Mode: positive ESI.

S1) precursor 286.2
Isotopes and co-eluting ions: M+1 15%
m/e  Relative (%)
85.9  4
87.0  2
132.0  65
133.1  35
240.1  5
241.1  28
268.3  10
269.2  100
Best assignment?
Ion formula probably C16H32NO3+. The call may need more than this one scan. tR 84.2 min. Energy setting: 35.

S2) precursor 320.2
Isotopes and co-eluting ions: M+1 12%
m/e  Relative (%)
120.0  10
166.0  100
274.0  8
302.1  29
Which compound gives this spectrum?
Ion formula probably C19H30NO3+. The call may need more than this one scan. tR 84.2 min. Energy setting: 35.

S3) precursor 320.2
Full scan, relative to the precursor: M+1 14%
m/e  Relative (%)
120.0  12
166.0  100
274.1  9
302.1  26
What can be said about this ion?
Ion formula probably C19H30NO3+. The call may need more than this one scan. tR 84.2 min. Energy setting: 35.

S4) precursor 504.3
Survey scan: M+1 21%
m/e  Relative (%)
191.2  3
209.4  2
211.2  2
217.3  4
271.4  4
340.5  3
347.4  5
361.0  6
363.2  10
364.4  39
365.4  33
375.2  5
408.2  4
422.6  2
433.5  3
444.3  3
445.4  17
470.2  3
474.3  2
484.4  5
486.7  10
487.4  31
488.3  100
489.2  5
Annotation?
Ion formula probably C25H47NO7P+. The call may need more than this one scan. tR 84.3 min. Energy setting: 35.

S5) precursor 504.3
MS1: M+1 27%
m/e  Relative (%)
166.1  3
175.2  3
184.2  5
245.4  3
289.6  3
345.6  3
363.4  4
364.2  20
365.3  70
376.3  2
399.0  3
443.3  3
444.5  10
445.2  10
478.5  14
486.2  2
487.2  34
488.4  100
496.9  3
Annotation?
Ion formula probably C25H47NO7P+. The call may need more than this one scan. tR 84.3 min. Energy setting: 35.

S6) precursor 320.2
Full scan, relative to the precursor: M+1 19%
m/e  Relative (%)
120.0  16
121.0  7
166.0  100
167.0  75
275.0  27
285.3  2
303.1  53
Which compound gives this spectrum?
Ion formula probably C19H30NO3+. The call may need more than this one scan. tR 84.3 min. Energy setting: 35.

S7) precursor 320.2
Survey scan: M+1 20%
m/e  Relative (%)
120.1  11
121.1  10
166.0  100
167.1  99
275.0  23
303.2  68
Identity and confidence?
Ion formula probably C19H30NO3+. The call may need more than this one scan. tR 84.3 min. Energy setting: 35.

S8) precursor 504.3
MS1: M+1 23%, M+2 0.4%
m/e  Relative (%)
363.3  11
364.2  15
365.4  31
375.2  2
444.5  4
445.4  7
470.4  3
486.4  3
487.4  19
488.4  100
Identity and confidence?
Ion formula probably C25H47NO7P+. The call may need more than this one scan. tR 84.3 min. Energy setting: 35.

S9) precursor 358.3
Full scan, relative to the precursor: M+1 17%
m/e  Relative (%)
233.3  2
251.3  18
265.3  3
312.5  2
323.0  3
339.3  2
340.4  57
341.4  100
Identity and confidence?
Ion formula probably C20H40NO4+. The call may need more than this one scan. tR 84.4 min. Energy setting: 35.

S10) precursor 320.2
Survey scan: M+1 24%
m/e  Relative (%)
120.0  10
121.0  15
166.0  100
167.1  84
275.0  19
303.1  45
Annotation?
Ion formula probably C19H30NO3+. The call may need more than this one scan. tR 84.4 min. Energy setting: 35.

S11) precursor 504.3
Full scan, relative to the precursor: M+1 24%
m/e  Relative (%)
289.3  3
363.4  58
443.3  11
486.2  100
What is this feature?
Ion formula probably C25H47NO7P+. The call may need more than this one scan. tR 84.4 min. Energy setting: 35.

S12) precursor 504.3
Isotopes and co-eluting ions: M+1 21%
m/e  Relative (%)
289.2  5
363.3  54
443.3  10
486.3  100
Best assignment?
Ion formula probably C25H47NO7P+. The call may need more than this one scan. tR 84.5 min. Energy setting: 35.

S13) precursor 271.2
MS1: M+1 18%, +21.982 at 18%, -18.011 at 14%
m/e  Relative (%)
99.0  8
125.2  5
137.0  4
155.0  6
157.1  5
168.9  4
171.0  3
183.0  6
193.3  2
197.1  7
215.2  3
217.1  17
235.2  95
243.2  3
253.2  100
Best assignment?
Ion formula probably C16H31O3+. The call may need more than this one scan. tR 84.5 min. Energy setting: 35.

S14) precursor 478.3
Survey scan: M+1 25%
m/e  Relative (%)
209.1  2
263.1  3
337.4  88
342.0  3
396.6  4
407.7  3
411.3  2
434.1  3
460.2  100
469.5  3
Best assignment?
Ion formula probably C23H45NO7P+. The call may need more than this one scan. tR 84.5 min. Energy setting: 35.

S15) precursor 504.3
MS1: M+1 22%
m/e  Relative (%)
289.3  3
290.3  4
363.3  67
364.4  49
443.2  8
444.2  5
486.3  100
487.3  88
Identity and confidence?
Ion formula probably C25H47NO7P+. The call may need more than this one scan. tR 84.5 min. Energy setting: 35.

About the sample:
Listed for the study as a whole: food metagenome, blank sample
MS platform: LTQ-FT (Thermo Fisher Scientific)
Run details: food: Cheese (Parmesan); organism: food metagenome
Dataset: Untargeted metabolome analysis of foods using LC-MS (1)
